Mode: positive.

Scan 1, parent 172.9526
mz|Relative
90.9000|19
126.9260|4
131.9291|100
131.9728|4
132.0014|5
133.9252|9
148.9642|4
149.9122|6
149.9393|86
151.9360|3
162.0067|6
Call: Reads as inorganic or metal-containing ion. Confidence 0.80. Elutes at 382 s.

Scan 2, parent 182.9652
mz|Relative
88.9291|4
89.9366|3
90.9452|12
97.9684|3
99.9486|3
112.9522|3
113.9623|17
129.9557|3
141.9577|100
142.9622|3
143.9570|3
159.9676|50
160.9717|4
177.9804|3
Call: Reads as inorganic or metal-containing ion. Confidence 0.80. Elutes at 391 s.

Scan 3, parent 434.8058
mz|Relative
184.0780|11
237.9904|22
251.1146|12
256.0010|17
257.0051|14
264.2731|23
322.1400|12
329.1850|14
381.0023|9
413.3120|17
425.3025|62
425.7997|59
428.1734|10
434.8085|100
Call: Unassigned. Elutes at 392 s.

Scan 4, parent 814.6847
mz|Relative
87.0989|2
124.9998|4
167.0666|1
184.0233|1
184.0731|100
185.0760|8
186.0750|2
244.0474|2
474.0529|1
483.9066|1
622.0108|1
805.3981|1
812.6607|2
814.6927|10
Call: Probably SM 42:2;O2, C47H93N2O6P, as [M+H]+. What was isolated is the M+1 isotope of that ion. Confidence 0.80. Elutes at 393 s.

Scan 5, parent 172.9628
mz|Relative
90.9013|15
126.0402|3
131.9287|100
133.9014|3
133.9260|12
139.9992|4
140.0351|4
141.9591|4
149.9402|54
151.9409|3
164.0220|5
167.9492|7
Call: Reads as inorganic or metal-containing ion. Confidence 0.80. Elutes at 395 s.

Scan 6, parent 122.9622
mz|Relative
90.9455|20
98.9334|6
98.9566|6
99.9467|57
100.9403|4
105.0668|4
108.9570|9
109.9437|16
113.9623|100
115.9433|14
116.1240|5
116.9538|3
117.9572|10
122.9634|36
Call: Reads as inorganic or metal-containing ion. Confidence 0.80. Elutes at 397 s.

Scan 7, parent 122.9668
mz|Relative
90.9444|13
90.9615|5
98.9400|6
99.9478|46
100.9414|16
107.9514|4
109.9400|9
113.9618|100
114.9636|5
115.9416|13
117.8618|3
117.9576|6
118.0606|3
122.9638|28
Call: Reads as inorganic or metal-containing ion. Confidence 0.80. Elutes at 399 s.

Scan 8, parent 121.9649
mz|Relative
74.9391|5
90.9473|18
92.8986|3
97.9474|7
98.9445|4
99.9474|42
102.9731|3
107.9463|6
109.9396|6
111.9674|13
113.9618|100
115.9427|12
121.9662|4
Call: Reads as inorganic or metal-containing ion. Confidence 0.80. Elutes at 402 s.

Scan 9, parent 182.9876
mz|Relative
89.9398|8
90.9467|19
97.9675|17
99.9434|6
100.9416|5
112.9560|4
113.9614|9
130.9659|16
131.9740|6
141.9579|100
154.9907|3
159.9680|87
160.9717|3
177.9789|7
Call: Reads as inorganic or metal-containing ion. Confidence 0.80. Elutes at 405 s.

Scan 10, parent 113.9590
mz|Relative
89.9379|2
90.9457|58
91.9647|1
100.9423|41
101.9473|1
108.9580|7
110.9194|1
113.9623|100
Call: Reads as inorganic or metal-containing ion. Confidence 0.80. Elutes at 413 s.

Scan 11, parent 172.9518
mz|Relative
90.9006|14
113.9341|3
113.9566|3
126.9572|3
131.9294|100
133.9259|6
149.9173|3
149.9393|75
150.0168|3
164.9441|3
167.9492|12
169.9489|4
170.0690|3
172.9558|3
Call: Reads as inorganic or metal-containing ion. Confidence 0.80. Elutes at 415 s.

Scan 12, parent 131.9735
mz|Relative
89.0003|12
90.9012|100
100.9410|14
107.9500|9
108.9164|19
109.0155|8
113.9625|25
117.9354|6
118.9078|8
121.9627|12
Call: Reads as inorganic or metal-containing ion. Confidence 0.65. Elutes at 417 s.

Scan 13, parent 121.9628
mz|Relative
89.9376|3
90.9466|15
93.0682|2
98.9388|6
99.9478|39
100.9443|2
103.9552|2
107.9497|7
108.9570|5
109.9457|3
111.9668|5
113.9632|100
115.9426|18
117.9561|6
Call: Reads as inorganic or metal-containing ion. Confidence 0.80. Elutes at 420 s.

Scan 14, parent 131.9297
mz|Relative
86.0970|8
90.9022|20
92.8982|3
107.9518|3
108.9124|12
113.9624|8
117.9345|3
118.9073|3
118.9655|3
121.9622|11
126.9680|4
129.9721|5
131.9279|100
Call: Reads as inorganic or metal-containing ion. Confidence 0.80. Elutes at 425 s.

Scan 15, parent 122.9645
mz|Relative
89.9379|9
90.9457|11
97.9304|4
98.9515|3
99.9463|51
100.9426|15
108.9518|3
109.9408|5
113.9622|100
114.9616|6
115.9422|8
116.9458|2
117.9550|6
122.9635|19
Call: Reads as inorganic or metal-containing ion. Confidence 0.80. Elutes at 431 s.

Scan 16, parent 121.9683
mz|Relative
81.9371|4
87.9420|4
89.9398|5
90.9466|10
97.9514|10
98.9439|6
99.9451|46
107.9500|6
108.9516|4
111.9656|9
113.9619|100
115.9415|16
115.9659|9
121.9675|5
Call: Reads as inorganic or metal-containing ion. Confidence 0.80. Elutes at 435 s.

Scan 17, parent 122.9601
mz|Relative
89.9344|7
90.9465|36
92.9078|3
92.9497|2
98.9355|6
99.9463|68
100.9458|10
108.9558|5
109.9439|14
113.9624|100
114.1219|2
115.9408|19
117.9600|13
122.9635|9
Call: Reads as inorganic or metal-containing ion. Confidence 0.80. Elutes at 435 s.

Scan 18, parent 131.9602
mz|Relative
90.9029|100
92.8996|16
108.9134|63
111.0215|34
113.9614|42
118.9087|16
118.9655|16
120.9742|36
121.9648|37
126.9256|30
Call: Reads as inorganic or metal-containing ion. Confidence 0.80. Elutes at 436 s.

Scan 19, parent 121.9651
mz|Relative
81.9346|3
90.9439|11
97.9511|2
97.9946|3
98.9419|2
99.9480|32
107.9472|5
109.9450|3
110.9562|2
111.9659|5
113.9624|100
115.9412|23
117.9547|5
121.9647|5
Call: Reads as inorganic or metal-containing ion. Confidence 0.80. Elutes at 438 s.

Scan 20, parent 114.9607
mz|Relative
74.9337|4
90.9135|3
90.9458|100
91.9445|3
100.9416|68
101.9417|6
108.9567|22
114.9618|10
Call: Reads as inorganic or metal-containing ion. Confidence 0.80. Elutes at 438 s.

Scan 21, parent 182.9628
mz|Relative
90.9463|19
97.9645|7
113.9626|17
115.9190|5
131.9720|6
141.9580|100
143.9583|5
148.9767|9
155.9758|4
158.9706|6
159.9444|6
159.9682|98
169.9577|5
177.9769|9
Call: Reads as inorganic or metal-containing ion. Confidence 0.80. Elutes at 443 s.

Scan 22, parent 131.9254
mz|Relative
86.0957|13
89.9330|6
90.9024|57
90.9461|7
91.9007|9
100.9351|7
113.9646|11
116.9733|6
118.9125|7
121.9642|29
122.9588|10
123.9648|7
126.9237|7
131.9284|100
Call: Reads as inorganic or metal-containing ion. Confidence 0.80. Elutes at 445 s.

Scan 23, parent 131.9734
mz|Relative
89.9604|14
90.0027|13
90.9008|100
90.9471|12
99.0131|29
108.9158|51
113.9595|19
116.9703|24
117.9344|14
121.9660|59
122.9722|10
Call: Reads as inorganic or metal-containing ion. Confidence 0.65. Elutes at 452 s.

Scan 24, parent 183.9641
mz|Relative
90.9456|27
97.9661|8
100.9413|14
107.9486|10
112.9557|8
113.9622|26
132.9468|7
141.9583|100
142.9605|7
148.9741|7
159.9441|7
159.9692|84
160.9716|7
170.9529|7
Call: Reads as inorganic or metal-containing ion. Confidence 0.65. Elutes at 453 s.

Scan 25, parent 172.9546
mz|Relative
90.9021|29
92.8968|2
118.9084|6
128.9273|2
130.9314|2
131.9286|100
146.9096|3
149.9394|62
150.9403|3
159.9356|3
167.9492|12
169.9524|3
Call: Reads as inorganic or metal-containing ion. Confidence 0.80. Elutes at 454 s.

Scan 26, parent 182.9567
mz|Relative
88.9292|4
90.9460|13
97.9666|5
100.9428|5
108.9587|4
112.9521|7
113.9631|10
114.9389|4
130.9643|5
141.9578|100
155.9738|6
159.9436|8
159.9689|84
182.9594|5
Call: Reads as inorganic or metal-containing ion. Confidence 0.80. Elutes at 457 s.

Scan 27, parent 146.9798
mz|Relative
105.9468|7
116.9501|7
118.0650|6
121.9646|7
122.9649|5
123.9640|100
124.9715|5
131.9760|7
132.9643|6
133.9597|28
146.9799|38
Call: Reads as inorganic or metal-containing ion. Confidence 0.80. Elutes at 459 s.

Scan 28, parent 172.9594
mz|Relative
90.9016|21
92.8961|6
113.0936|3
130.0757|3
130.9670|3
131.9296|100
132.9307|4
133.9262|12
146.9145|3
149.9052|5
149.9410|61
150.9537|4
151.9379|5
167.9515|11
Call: Reads as inorganic or metal-containing ion. Confidence 0.80. Elutes at 459 s.

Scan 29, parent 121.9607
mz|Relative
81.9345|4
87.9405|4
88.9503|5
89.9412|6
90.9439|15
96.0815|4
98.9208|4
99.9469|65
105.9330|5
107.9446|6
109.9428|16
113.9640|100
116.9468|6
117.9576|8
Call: Reads as inorganic or metal-containing ion. Confidence 0.80. Elutes at 459 s.

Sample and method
This injection: blank injection
